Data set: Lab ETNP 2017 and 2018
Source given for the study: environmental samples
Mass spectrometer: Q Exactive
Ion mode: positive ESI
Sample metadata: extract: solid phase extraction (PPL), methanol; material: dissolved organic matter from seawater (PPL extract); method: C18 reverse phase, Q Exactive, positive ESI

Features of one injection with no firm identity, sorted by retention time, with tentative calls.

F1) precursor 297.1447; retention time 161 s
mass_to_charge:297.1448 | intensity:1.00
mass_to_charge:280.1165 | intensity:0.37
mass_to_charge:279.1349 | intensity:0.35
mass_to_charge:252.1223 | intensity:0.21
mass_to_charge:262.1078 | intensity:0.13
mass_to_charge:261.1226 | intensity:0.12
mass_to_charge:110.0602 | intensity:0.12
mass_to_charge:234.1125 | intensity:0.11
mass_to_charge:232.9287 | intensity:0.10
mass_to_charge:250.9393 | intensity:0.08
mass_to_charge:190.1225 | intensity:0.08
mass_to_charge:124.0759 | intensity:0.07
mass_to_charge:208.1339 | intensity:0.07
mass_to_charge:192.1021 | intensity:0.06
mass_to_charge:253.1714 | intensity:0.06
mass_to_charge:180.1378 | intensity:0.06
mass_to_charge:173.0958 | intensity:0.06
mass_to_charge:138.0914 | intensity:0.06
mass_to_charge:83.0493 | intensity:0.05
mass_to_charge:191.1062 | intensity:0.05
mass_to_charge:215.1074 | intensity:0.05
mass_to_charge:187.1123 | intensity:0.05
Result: Composition C14H21N2O5+; not identified further.
Assigned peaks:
- 83.0493 = C5H7O+
- 110.0602 = C6H8NO+
- 124.0759 = C7H10NO+
- 138.0914 = C8H12NO+
- 173.0958 = C12H13O+
- 180.1378 = C11H18NO+
- 187.1123 = C13H15O+
- 190.1225 = C12H16NO+
- 191.1062 = C12H15O2+
- 192.1021 = C11H14NO2+
- 208.1339 = C12H18NO2+
- 234.1125 = C13H16NO3+
- 252.1223 = C13H18NO4+
- 261.1226 = C14H17N2O3+
- 262.1078 = C14H16NO4+
- 279.1349 = C14H19N2O4+
- 297.1448 = C14H21N2O5+ (precursor)

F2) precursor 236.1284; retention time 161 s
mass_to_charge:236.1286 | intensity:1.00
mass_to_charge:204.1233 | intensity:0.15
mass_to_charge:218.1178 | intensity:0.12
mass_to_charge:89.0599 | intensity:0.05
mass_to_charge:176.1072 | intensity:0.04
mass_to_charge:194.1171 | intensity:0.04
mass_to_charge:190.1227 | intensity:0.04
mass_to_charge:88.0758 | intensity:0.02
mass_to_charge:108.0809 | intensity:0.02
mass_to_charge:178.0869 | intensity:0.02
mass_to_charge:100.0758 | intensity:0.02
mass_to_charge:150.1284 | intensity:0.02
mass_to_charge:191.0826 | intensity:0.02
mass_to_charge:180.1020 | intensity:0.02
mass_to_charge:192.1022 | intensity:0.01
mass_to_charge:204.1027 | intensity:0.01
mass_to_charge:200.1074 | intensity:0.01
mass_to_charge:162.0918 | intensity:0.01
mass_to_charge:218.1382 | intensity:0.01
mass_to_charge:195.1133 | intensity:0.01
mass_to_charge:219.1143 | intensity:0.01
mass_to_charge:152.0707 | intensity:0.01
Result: C13H18NO3+; most likely C13H17NO3 as [M+H]+. No structure assigned.
Assigned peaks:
- 88.0758 = C4H10NO+
- 100.0758 = C5H10NO+
- 108.0809 = C7H10N+
- 150.1284 = C10H16N+
- 152.0707 = C8H10NO2+
- 162.0918 = C10H12NO+
- 176.1072 = C11H14NO+
- 178.0869 = C10H12NO2+
- 180.1020 = C10H14NO2+
- 190.1227 = C12H16NO+
- 192.1022 = C11H14NO2+
- 194.1171 = C11H16NO2+
- 200.1074 = C13H14NO+
- 204.1027 = C12H14NO2+
- 218.1178 = C13H16NO2+
- 236.1286 = C13H18NO3+ (precursor)
Chance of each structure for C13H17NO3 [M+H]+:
- O=C1C=C2CC(O)C3CC2(O1)C1CCCCN31 0.06
- CC1=CC2(CCCCN3C(=O)CCC32)OC1=O 0.05
- Alstoniaphylline A, CC(=O)C1=COCC2C1CC1C(=O)CC2N1C 0.04
- Virosine B, O=C1C=C2CC3C(O)CC2(O1)C1CCCCN31 0.04
- other 0.81

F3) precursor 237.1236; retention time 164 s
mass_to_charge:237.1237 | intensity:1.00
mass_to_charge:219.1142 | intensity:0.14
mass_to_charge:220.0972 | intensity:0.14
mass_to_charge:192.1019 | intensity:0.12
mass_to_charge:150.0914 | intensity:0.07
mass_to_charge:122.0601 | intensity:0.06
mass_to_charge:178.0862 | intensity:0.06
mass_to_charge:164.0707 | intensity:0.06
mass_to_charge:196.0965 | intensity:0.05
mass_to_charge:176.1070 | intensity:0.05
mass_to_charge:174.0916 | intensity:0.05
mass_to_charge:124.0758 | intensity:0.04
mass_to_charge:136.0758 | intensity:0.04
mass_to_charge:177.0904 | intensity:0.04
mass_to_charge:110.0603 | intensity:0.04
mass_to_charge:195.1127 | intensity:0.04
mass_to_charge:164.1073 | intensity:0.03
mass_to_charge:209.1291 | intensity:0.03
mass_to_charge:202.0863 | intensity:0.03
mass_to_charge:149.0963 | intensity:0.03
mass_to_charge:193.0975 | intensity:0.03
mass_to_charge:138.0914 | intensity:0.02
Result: Composition C12H17N2O3+; not identified further.
Assigned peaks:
- 110.0603 = C6H8NO+
- 122.0601 = C7H8NO+
- 124.0758 = C7H10NO+
- 136.0758 = C8H10NO+
- 138.0914 = C8H12NO+
- 149.0963 = C10H13O+
- 150.0914 = C9H12NO+
- 164.0707 = C9H10NO2+
- 164.1073 = C10H14NO+
- 174.0916 = C11H12NO+
- 176.1070 = C11H14NO+
- 177.0904 = C11H13O2+
- 178.0862 = C10H12NO2+
- 192.1019 = C11H14NO2+
- 193.0975 = C10H13N2O2+
- 195.1127 = C10H15N2O2+
- 196.0965 = C10H14NO3+
- 202.0863 = C12H12NO2+
- 209.1291 = C11H17N2O2+
- 220.0972 = C12H14NO3+
- 237.1237 = C12H17N2O3+ (precursor)
